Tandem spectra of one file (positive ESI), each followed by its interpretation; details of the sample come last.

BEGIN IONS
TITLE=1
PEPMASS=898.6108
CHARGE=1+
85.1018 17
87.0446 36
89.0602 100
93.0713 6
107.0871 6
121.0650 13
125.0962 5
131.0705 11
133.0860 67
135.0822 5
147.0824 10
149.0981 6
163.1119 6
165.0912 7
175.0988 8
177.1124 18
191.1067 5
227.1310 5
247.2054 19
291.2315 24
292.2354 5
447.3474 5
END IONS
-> [M+NH4]+ of C45H84O16; a weak lead is CCCCCCCCCc1ccc(OCCOCCOCCOCCOCCOCCOCCOCCOCCOCCOCCOCCOCCOCCOCCO)cc1 or something close to it. Confidence 0.52. Retention time: 5.4 min.
Annotated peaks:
  85.1018 = C6H13+
  87.0446 = C4H7O2+
  89.0602 = C4H9O2+
  121.0650 = C8H9O+
  131.0705 = C6H11O3+
  133.0860 = C6H13O3+
  163.1119 = C11H15O+
  165.0912 = C10H13O2+
  177.1124 = C8H17O4+
  191.1067 = C12H15O2+
  247.2054 = C17H27O+
  291.2315 = C19H31O2+
  447.3474 = C28H47O4+
Chance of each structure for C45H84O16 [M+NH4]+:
  CCCCCCCCCc1ccc(OCCOCCOCCOCCOCCOCCOCCOCCOCCOCCOCCOCCOCCOCCOCCO)cc1: 0.39
  CCC(C)CCC(CC)c1ccc(OCCOCCOCCOCCOCCOCCOCCOCCOCCOCCOCCOCCOCCOCCOCCO)cc1: 0.04
  something else: 0.57

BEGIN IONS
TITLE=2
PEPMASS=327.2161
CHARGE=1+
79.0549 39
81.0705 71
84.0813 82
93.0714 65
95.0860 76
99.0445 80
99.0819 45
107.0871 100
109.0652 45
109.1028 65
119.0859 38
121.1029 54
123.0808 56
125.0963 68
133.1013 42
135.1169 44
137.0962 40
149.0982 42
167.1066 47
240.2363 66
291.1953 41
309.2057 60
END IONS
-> Neutral losses: H2O to 309.2057, 2 H2O to 291.1953. Small ions: 137.0962 C9H13O+, 135.1169 C10H15+, 133.1013 C10H13+, 119.0859 C9H11+, 109.0652 C7H9O+, 99.0445 C5H7O2+, 95.0860 C7H11+, 84.0813 C5H10N+, 81.0705 C6H9+, 79.0549 C6H7+. Possible markers: 84.0813 (lysine or pipecolate immonium). Retention time: 4.3 min.

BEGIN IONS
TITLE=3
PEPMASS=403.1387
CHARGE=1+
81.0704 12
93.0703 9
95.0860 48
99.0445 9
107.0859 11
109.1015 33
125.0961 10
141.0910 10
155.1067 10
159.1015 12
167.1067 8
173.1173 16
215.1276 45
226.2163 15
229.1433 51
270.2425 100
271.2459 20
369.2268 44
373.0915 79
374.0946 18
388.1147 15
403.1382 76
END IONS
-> Ion C21H23O8+, likely [M+H]+ of C21H22O8; structure open. Retention time: 4.4 min.

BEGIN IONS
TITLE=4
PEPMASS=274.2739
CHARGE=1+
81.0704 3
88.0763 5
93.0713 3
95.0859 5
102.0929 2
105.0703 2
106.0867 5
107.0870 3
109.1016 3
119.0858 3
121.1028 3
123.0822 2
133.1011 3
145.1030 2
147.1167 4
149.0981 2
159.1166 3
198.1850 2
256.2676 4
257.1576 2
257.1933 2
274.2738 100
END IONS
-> The ion is C16H36NO2+. Retention time: 4.5 min.

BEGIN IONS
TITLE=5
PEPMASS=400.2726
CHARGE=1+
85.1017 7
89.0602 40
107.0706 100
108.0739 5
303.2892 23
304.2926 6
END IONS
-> [M+NH4]+ of C18H38O6S; a weak lead is 2-(2-tetradecoxyethoxy)ethyl hydrogen sulfate, CCCCCCCCCCCCCCOCCOCCOS(=O)(=O)O or something close to it. Likely class: Organic sulfuric acids and derivatives. Confidence 0.61. Retention time: 5.9 min.
Annotated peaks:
  85.1017 = C6H13+
  89.0602 = C4H9O2+
  107.0706 = C4H11O3+
  303.2892 = C18H39O3+ (H3NO3S lost)
Chance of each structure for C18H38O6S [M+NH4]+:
  2-(2-tetradecoxyethoxy)ethyl hydrogen sulfate, CCCCCCCCCCCCCCOCCOCCOS(=O)(=O)O: 0.61
  something else: 0.39

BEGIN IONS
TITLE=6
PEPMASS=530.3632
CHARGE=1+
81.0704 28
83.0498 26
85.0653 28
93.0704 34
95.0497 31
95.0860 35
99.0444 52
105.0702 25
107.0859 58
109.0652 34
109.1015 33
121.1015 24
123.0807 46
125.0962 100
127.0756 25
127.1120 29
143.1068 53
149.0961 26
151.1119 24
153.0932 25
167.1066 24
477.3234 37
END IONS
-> Candidate ion formulas, none certain: C35H48NO3+ 0.73. Under C35H48NO3+: peaks explained: 167.1066 C10H15O2+, 151.1119 C10H15O+, 149.0961 C10H13O+, 143.1068 C8H15O2+, 127.1120 C8H15O+, 127.0756 C7H11O2+, 121.1015 C9H13+, 109.1015 C8H13+, 109.0652 C7H9O+, 107.0859 C8H11+, 105.0702 C8H9+, 99.0444 C5H7O2+, 95.0860 C7H11+, 95.0497 C6H7O+, 93.0704 C7H9+, 85.0653 C5H9O+, 83.0498 C5H7O+, 81.0704 C6H9+. Retention time: 4.3 min.

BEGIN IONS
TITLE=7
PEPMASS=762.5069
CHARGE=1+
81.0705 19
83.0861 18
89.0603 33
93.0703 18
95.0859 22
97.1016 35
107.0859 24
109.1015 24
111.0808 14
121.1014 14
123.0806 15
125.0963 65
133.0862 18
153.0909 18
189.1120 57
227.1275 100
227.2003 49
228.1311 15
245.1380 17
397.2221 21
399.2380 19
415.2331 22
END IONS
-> Small ions: 133.0862 C6H13O3+, 121.1014 C9H13+, 111.0808 C7H11O+, 109.1015 C8H13+, 107.0859 C8H11+, 97.1016 C7H13+, 95.0859 C7H11+, 93.0703 C7H9+, 89.0603 C4H9O2+, 83.0861 C6H11+, 81.0705 C6H9+. Possible markers: 133.0862 (polyethylene glycol unit), 89.0603 (polyethylene glycol unit). Retention time: 5.1 min.

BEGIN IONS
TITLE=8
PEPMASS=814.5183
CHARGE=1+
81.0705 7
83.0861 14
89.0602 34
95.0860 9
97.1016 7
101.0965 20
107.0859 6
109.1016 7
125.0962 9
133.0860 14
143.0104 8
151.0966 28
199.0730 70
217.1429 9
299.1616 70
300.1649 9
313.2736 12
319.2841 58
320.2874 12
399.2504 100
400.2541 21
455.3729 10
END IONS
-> Likely Tri(butoxyethyl)phosphate, CCCCOCCOP(=O)(OCCOCCCC)OCCOCCCC (C18H39O7P, [2M+NH4]+). Another ion of the same compound would help confirm this. Confidence 0.73. Retention time: 5.4 min.
Annotated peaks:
  81.0705 = C6H9+
  83.0861 = C6H11+
  89.0602 = C4H9O2+
  95.0860 = C7H11+
  97.1016 = C7H13+
  101.0965 = C6H13O+ (piece *CCOCCCC)
  107.0859 = C8H11+
  109.1016 = C8H13+
  133.0860 = C6H13O3+
  143.0104 = C2H8O5P+
  151.0966 = C6H15O4+
  199.0730 = C6H16O5P+
  217.1429 = C11H21O4+
  299.1616 = C12H28O6P+ (piece *OP(=O)(OCCOCCCC)OCCOCCCC)
  313.2736 = C19H37O3+
  319.2841 = C18H39O4+
  399.2504 = C18H40O7P+

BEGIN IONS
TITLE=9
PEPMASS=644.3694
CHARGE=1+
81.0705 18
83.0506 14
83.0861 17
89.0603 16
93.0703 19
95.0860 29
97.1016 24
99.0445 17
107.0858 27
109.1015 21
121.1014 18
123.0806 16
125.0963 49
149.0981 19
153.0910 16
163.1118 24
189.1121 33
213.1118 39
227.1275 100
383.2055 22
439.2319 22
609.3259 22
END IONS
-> Small ions: 163.1118 C11H15O+, 121.1014 C9H13+, 109.1015 C8H13+, 107.0858 C8H11+, 99.0445 C5H7O2+, 97.1016 C7H13+, 95.0860 C7H11+, 93.0703 C7H9+, 89.0603 C4H9O2+, 83.0861 C6H11+, 81.0705 C6H9+. Possible markers: 89.0603 (polyethylene glycol unit). Retention time: 5.0 min.

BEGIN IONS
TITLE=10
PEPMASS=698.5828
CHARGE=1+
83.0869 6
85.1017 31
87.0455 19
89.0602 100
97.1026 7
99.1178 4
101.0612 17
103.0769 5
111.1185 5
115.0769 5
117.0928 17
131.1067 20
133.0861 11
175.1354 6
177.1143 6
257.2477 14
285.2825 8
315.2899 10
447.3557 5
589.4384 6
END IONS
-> Small ions: 133.0861 C6H13O3+, 131.1067 C7H15O2+, 89.0602 C4H9O2+, 85.1017 C6H13+. Possible markers: 89.0602 (polyethylene glycol unit). Retention time: 6.2 min.

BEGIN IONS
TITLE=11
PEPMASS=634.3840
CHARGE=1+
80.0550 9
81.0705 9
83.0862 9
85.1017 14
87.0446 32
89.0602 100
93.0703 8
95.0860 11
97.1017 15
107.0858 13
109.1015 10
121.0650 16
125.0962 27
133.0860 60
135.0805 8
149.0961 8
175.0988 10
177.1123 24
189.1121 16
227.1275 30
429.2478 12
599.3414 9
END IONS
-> Small ions: 149.0961 C10H13O+, 135.0805 C9H11O+, 133.0860 C6H13O3+, 121.0650 C8H9O+, 109.1015 C8H13+, 107.0858 C8H11+, 97.1017 C7H13+, 95.0860 C7H11+, 93.0703 C7H9+, 89.0602 C4H9O2+, 87.0446 C4H7O2+, 85.1017 C6H13+, 83.0862 C6H11+, 81.0705 C6H9+. Possible markers: 133.0860 (polyethylene glycol unit), 89.0602 (polyethylene glycol unit). Retention time: 5.2 min.

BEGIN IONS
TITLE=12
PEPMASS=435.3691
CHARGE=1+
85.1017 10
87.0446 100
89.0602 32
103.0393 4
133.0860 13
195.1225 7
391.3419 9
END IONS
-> Ion formula probably C24H51O6+. Confidence 0.56. Retention time: 5.8 min.
Annotated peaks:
  85.1017 = C6H13+
  87.0446 = C4H7O2+
  103.0393 = C4H7O3+
  195.1225 = C8H19O5+
  391.3419 = C22H47O5+ (C2H4O lost)
Chance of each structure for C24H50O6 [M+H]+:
  CCCCCCCCCCCCCCOCCOCCOCCOCCOCCO: 0.43
  something else: 0.57

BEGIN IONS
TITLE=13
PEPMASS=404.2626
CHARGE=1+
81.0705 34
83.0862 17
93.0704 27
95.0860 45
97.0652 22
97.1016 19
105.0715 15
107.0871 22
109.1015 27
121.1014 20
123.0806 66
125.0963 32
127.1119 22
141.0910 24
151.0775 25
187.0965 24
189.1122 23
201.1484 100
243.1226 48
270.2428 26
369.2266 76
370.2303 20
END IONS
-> Ion formula probably C20H38NO7+. Confidence 0.81. Retention time: 5.0 min.
Annotated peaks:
  81.0705 = C6H9+
  83.0862 = C6H11+
  93.0704 = C7H9+
  95.0860 = C7H11+
  97.0652 = C6H9O+
  97.1016 = C7H13+
  109.1015 = C8H13+
  121.1014 = C9H13+
  127.1119 = C8H15O+
  141.0910 = C8H13O2+
  187.0965 = C9H15O4+
  189.1122 = C9H17O4+
  201.1484 = C11H21O3+
  243.1226 = C12H19O5+ (C8H19NO2 lost)
  270.2428 = C16H32NO2+ (C4H6O5 lost)
  369.2266 = C20H33O6+ (H2O + NH3 lost)

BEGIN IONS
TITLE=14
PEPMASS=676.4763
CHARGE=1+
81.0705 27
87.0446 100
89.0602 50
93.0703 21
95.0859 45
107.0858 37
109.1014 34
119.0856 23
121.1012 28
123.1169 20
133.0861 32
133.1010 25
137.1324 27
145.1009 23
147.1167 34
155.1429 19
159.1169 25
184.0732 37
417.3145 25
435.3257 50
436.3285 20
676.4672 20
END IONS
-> Small ions: 159.1169 C12H15+, 147.1167 C11H15+, 145.1009 C11H13+, 137.1324 C10H17+, 133.1010 C10H13+, 133.0861 C6H13O3+, 123.1169 C9H15+, 121.1012 C9H13+, 119.0856 C9H11+, 109.1014 C8H13+, 107.0858 C8H11+, 95.0859 C7H11+, 93.0703 C7H9+, 89.0602 C4H9O2+, 87.0446 C4H7O2+, 81.0705 C6H9+. Possible markers: 133.0861 (polyethylene glycol unit), 89.0602 (polyethylene glycol unit). Retention time: 5.6 min.

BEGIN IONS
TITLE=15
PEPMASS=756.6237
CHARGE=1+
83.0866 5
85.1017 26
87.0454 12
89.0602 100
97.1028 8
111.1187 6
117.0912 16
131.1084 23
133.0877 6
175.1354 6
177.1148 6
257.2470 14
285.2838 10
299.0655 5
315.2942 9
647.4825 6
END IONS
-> Small ions: 117.0912 C6H13O2+, 89.0602 C4H9O2+, 85.1017 C6H13+. Possible markers: 89.0602 (polyethylene glycol unit). Retention time: 6.3 min.

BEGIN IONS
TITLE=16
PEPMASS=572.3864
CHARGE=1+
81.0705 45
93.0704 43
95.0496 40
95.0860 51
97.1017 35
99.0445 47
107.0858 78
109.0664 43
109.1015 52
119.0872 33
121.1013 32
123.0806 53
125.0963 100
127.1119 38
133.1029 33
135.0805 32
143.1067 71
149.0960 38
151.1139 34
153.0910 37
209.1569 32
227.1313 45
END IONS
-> Small ions: 143.1067 C8H15O2+, 135.0805 C9H11O+, 127.1119 C8H15O+, 121.1013 C9H13+, 109.1015 C8H13+, 107.0858 C8H11+, 99.0445 C5H7O2+, 97.1017 C7H13+, 95.0860 C7H11+, 95.0496 C6H7O+, 93.0704 C7H9+, 81.0705 C6H9+. Retention time: 4.6 min.

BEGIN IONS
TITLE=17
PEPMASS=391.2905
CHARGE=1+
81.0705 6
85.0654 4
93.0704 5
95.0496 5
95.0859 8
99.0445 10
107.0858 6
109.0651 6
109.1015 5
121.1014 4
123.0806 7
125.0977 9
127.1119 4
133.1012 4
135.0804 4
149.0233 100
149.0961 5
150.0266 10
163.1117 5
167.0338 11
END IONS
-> Small ions: 109.0651 C7H9O+, 107.0858 C8H11+, 99.0445 C5H7O2+, 95.0859 C7H11+, 93.0704 C7H9+, 81.0705 C6H9+. Retention time: 4.2 min.

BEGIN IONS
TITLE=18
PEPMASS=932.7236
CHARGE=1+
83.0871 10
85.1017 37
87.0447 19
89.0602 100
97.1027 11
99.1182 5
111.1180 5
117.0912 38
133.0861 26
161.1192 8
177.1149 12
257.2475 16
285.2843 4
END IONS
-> Ion formula probably C48H102NO15+. Confidence 0.72. Retention time: 6.2 min.
Annotated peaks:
  85.1017 = C6H13+
  87.0447 = C4H7O2+
  89.0602 = C4H9O2+
  117.0912 = C6H13O2+
  133.0861 = C6H13O3+
  177.1149 = C11H15NO+•
  257.2475 = C16H33O2+

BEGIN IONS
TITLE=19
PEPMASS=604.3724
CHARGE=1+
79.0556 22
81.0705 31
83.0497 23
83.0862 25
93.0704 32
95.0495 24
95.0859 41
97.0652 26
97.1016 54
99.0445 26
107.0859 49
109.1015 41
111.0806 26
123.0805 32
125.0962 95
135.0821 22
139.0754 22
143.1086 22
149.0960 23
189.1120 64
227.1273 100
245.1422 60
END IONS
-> Ion formula probably C30H54NO11+. Another ion of the same compound would help confirm this. Confidence 0.55. Retention time: 4.6 min.
Annotated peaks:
  81.0705 = C6H9+
  83.0497 = C5H7O+
  83.0862 = C6H11+
  93.0704 = C7H9+
  95.0495 = C6H7O+
  95.0859 = C7H11+
  97.0652 = C6H9O+
  97.1016 = C7H13+
  99.0445 = C5H7O2+
  107.0859 = C8H11+
  109.1015 = C8H13+
  111.0806 = C7H11O+
  139.0754 = C8H11O2+
  149.0960 = C10H13O+
  189.1120 = C9H17O4+
  227.1273 = C12H19O4+
  245.1422 = C15H19NO2+•

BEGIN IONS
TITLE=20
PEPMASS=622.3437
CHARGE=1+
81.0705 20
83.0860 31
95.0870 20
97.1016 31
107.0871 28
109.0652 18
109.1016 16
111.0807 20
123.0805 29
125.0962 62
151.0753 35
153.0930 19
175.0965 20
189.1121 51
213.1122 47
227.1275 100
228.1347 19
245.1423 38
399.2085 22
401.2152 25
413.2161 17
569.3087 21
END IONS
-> Small ions: 111.0807 C7H11O+, 109.1016 C8H13+, 109.0652 C7H9O+, 97.1016 C7H13+, 83.0860 C6H11+, 81.0705 C6H9+. Retention time: 4.3 min.

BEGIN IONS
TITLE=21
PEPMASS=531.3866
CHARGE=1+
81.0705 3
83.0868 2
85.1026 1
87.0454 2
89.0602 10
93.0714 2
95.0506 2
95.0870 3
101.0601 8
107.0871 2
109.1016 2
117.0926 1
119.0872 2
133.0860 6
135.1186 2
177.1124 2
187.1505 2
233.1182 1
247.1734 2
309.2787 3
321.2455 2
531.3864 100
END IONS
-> The ion is C27H56NaO8+. Another ion of the same compound would help confirm this. Retention time: 5.8 min.

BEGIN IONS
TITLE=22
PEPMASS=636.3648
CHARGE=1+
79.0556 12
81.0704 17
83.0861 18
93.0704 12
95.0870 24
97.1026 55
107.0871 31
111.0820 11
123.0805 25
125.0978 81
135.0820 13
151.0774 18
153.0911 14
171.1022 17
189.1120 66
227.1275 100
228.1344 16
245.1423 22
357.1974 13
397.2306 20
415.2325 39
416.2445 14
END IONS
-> Small ions: 171.1022 C9H15O3+, 93.0704 C7H9+, 83.0861 C6H11+, 81.0704 C6H9+. Retention time: 4.8 min.

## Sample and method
Organism or sample type: Homo sapiens
MS platform: Q Exactive
Preparation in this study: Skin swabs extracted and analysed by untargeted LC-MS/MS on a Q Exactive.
Run details: material: skin swab
Dataset: MS Person Group 2
